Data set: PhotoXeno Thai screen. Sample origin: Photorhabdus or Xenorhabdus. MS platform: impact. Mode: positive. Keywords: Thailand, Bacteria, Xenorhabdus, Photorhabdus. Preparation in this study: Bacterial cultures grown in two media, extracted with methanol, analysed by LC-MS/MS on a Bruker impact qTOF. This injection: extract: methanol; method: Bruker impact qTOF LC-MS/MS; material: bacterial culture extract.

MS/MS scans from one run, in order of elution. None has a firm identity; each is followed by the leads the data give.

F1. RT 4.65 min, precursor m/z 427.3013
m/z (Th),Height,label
97.0745,0.052,C5H9N2+
98.0833,0.093,
99.0905,1.000,C5H11N2+
100.0740,0.364,C5H10NO+
100.0940,0.052,
120.0795,0.072,C8H10N+
124.0861,0.077,C6H10N3+
128.0703,0.093,C6H10NO2+
128.1062,0.476,C7H14NO+
129.1017,0.241,
132.0650,0.053,C5H10NO3+
136.0755,0.122,C8H10NO+
141.1129,0.271,C6H13N4+
142.0966,0.211,C6H12N3O+
156.1010,0.235,C8H14NO2+
167.1548,0.093,C10H19N2+
169.1333,0.048,C9H17N2O+
170.0816,0.059,C8H12NO3+
195.1502,0.125,
212.1757,0.146,
237.1710,0.105,C12H21N4O+
239.0847,0.155,
255.1814,0.086,
269.1847,0.051,
367.2700,0.201,C19H35N4O3+ (CH4N2O lost)
409.2924,0.690,C20H37N6O3+ (H2O lost)
410.2929,0.159,
427.3026,0.953,C20H39N6O4+ precursor
[M+H]+ of C20H38N6O4; probably leupeptin, CC(=O)NC(CC(C)C)C(=O)NC(CC(C)C)C(=O)NC(C=O)CCCNC(=N)N or a near isomer. Class: Carboxylic acids and derivatives.
Possible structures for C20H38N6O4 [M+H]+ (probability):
- 0.23 leupeptin, CC(=O)NC(CC(C)C)C(=O)NC(CC(C)C)C(=O)NC(C=O)CCCNC(=N)N
- 0.03 Acetyl-leucyl-isoleucyl-argininal, CCC(C)C(NC(=O)C(CC(C)C)NC(C)=O)C(=O)NC(C=O)CCCNC(=N)N
- 0.74 something else

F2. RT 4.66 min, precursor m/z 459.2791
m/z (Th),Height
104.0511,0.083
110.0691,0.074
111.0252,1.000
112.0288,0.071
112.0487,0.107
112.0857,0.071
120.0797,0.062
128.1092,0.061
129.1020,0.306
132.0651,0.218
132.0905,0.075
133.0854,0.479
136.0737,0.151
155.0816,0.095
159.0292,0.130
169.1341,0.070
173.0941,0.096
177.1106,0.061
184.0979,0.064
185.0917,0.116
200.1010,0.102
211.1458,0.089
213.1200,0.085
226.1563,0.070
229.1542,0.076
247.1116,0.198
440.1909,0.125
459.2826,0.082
Fragments with one fitting formula: 169.1341 C9H17N2O+.

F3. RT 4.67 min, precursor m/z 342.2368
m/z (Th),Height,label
95.0857,0.104,C7H11+
100.0198,0.262,
107.0466,0.104,
110.0597,0.160,C6H8NO+
112.0497,0.429,C4H6N3O+
112.0861,0.117,C5H10N3+
118.0664,0.104,
120.0802,0.141,C8H10N+
127.0861,0.123,C6H11N2O+
128.0704,0.122,C6H10NO2+
128.1070,0.228,C7H14NO+
129.1005,0.347,
130.0649,0.139,C9H8N+
132.0651,0.178,C5H10NO3+
132.0807,0.136,C9H10N+
134.0249,0.134,
134.0956,0.109,C9H12N+
139.0727,0.153,
144.0806,0.404,
146.0261,0.308,
159.0914,0.112,C10H11N2+
164.0725,0.114,
183.1507,0.182,
211.1436,0.108,C11H19N2O2+
215.1432,0.113,C15H19O+
229.1545,1.000,
230.1594,0.180,
278.1336,0.143,
[M+H]+ of C17H31N3O4; probably diprotin A, CCC(C)C(N)C(=O)N1CCCC1C(=O)NC(C(=O)O)C(C)CC or a near isomer. This scan alone may not settle the call.
Possible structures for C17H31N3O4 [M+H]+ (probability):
- 0.33 diprotin A, CCC(C)C(N)C(=O)N1CCCC1C(=O)NC(C(=O)O)C(C)CC
- 0.04 Ile-Pro-Leu, CCC(C)C(N)C(=O)N1CCCC1C(=O)NC(CC(C)C)C(=O)O
- 0.04 Leu-Pro-Ile, CCC(C)C(NC(=O)C1CCCN1C(=O)C(N)CC(C)C)C(=O)O
- 0.59 something else

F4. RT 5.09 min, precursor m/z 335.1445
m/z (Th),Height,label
95.0847,0.134,C7H11+
96.0791,0.061,C6H10N+
101.0405,0.273,C5H9S+
105.0689,0.121,C8H9+
109.0993,0.100,C8H13+
110.0598,0.106,C6H8NO+
111.0900,0.064,C6H11N2+
112.0853,0.085,
117.0686,0.099,C9H9+
120.0801,0.063,C8H10N+
125.0229,0.113,C6H5O3+
127.0567,0.156,C7H11S+
127.0860,0.067,C6H11N2O+
129.1015,1.000,
130.0855,0.277,C6H12NO2+ (*CCCCC(N)C(=O)O)
130.1046,0.070,
132.0651,0.192,C5H10NO3+
144.0806,0.062,
147.1120,0.084,C6H15N2O2+ (*NCCCCC(N)C(=O)O)
161.0457,0.362,
162.0501,0.065,
171.0296,0.091,C8H11S2+
189.0401,0.811,C8H13OS2+ (*C(=O)CCCCC1CCSS1)
190.0420,0.077,
191.0365,0.098,
268.1747,0.075,
272.1133,0.136,C13H22NOS2+ (CH5NO2 lost)
335.1456,0.117,C14H27N2O3S2+ precursor
Likely Lipoyllysine, NC(CCCCNC(=O)CCCCC1CCSS1)C(=O)O (C14H26N2O3S2, [M+H]+).
Possible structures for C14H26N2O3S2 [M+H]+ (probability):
- 0.70 Lipoyllysine, NC(CCCCNC(=O)CCCCC1CCSS1)C(=O)O
- 0.30 something else

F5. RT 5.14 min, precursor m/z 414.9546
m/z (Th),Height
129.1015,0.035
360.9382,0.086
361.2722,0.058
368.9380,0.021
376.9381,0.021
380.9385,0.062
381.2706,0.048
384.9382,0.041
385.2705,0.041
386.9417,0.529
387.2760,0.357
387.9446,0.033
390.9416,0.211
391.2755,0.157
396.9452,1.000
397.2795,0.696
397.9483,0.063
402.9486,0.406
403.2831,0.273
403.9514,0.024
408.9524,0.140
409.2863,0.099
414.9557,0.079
Best ion formula, uncertain: C17H11Cl4N2O2+. Some main peaks are unassigned, so the spectrum may be mixed.

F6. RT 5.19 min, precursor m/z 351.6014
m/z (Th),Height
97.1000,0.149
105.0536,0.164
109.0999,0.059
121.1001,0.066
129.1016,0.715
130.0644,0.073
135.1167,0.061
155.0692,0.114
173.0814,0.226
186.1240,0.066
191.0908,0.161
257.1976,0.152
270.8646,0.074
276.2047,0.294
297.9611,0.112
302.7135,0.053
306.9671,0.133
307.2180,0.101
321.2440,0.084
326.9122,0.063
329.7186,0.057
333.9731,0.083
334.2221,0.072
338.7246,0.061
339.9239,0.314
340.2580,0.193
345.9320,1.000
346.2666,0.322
Fragments with one fitting formula: 135.1167 C10H15+, 105.0536 C4H9O3+, 97.1000 C7H13+.

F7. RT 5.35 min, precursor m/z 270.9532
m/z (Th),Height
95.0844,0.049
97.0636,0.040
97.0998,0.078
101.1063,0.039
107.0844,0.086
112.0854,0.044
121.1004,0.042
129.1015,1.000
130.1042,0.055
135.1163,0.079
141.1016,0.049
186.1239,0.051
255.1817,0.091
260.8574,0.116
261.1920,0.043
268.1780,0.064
Unassigned.

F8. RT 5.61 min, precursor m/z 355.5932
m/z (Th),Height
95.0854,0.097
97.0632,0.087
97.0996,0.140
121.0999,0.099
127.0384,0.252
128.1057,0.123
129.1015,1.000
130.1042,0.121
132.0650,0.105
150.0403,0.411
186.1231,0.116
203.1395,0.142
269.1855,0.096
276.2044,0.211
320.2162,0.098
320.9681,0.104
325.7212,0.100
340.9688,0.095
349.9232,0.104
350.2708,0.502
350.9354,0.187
Fragments with one fitting formula: 97.0996 C7H13+, 95.0854 C7H11+.

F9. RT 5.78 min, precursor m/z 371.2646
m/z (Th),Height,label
95.0839,0.107,C7H11+
97.0637,0.054,C6H9O+
97.0999,0.127,C7H13+
101.1059,0.051,C5H13N2+
109.1003,0.077,C8H13+
112.0748,0.070,C6H10NO+
121.1003,0.064,C9H13+
129.1015,1.000,
130.1049,0.084,
143.1175,0.320,C7H15N2O+
147.1125,0.177,C6H15N2O2+
171.1133,0.182,C8H15N2O2+
185.1652,0.098,C10H21N2O+
186.1239,0.072,
213.1596,0.110,
260.1968,0.162,C17H26NO+
289.1977,0.057,
294.8721,0.224,
295.2058,0.101,C21H27O+ (C2H8N2O lost)
349.2475,0.117,
354.9332,0.062,
360.9377,0.088,
363.9384,0.078,
364.2668,0.613,
364.9340,0.128,
368.9384,0.085,
369.2695,0.097,
371.2683,0.165,C23H35N2O2+ precursor
Best ion formula, uncertain: C23H35N2O2+. This scan alone may not settle the call.

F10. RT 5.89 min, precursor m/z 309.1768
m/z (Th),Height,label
95.0842,0.094,C7H11+
96.0790,0.098,C6H10N+
97.0630,0.041,C6H9O+
97.0992,0.071,C7H13+
98.0954,0.050,C6H12N+
101.1060,0.057,C5H13N2+
105.0683,0.050,C8H9+
107.0841,0.044,C8H11+
109.0996,0.056,C8H13+
111.0907,0.072,C6H11N2+
112.0856,0.144,
113.1066,0.040,
115.0862,0.060,C5H11N2O+
117.0690,0.080,C9H9+
120.0802,0.117,C8H10N+
129.1014,1.000,
130.1043,0.084,
132.0644,0.050,C5H10NO3+
139.0866,0.078,C7H11N2O+
141.1021,0.069,C7H13N2O+
144.0795,0.149,
154.0845,0.050,C8H12NO2+
157.1088,0.040,
196.0940,0.504,C10H14NO3+
222.1603,0.048,
229.1179,0.043,
268.1771,0.076,
309.1787,0.352,C16H25N2O4+ precursor
Best ion formula, uncertain: C16H25N2O4+.

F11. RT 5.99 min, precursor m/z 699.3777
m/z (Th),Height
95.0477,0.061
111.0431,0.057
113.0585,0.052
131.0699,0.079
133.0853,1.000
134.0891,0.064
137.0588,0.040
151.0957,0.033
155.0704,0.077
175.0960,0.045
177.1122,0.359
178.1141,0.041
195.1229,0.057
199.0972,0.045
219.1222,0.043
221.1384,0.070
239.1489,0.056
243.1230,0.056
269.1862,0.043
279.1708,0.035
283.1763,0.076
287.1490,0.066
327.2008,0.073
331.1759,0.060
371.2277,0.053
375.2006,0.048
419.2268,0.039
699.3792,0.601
Formula candidates: C32H59O16+ 0.23.

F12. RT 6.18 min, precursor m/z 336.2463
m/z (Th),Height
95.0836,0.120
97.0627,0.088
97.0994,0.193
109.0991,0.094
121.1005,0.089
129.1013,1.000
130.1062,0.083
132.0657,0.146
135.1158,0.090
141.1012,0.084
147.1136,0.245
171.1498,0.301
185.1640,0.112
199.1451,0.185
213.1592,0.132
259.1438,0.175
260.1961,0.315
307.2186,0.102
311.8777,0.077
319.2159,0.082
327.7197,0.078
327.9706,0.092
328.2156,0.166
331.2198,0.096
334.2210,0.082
Fragments with one fitting formula: 171.1498 C9H19N2O+, 97.0994 C7H13+. Formula candidates: C15H34N3O5+ 0.10.

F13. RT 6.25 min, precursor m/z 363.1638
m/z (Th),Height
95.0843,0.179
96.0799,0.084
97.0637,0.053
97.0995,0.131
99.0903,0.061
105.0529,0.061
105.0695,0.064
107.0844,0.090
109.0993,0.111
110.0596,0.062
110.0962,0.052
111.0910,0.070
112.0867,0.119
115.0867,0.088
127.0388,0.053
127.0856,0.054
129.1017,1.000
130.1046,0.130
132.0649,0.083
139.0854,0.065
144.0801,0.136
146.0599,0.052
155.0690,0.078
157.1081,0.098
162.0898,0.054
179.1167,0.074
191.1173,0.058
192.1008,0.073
Fragments with one fitting formula: 115.0867 C5H11N2O+, 110.0962 C7H12N+, 105.0529 C4H9O3+, 99.0903 C5H11N2+, 97.0995 C7H13+. Formula candidates: C17H23N4O5+ 0.12.

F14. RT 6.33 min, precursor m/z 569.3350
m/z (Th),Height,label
129.1011,0.084,
131.0701,0.066,C6H11O3+
132.0644,0.072,C5H10NO3+
133.0854,1.000,
134.0870,0.060,
155.0984,0.066,
175.0962,0.063,
177.1129,0.419,
195.1227,0.056,
221.1376,0.078,
239.1483,0.062,
283.1754,0.107,
327.2026,0.097,
378.9532,0.324,
379.2875,0.305,
399.2941,0.126,
414.9616,0.071,
415.2516,0.056,
421.2976,0.064,
426.9638,0.064,
432.9739,0.077,
503.3086,0.057,C28H43N2O6+ (C3H2N2 lost)
545.8972,0.182,
546.4004,0.113,
558.9182,0.099,
559.4169,0.134,
559.9195,0.115,
569.3359,0.074,
Best ion formula, uncertain: C31H45N4O6+. This ion alone may not settle the call.

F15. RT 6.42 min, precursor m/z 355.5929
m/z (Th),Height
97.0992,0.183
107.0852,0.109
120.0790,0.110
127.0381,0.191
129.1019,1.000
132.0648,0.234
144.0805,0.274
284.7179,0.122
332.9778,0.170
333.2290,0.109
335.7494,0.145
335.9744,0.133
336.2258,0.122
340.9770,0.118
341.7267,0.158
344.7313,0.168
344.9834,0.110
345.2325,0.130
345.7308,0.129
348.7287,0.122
Fragments with one fitting formula: 107.0852 C8H11+, 97.0992 C7H13+.
